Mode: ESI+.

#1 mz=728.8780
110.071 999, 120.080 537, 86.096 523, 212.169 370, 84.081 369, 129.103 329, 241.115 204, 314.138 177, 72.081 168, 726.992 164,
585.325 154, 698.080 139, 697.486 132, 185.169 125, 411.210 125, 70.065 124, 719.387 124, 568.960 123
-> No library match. Formula: undetermined. The spectrum may be mixed. Observed at 6.5 min. CE 15.

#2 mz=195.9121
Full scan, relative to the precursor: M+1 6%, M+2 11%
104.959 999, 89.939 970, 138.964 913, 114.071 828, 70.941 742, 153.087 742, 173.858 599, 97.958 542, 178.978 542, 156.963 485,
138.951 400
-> Likely inorganic or metal-containing ion. A better scan would help confirm this. Confidence 0.78. Observed at 5.5 min. CE 15.

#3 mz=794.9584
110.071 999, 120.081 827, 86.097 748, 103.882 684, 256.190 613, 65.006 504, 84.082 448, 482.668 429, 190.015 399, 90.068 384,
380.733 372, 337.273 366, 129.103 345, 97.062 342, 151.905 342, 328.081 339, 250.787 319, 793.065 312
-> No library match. Formula: undetermined. The spectrum may be mixed. Observed at 6.5 min. CE 15.

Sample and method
Mass spectrometer: Waters SYNAPT G2-S
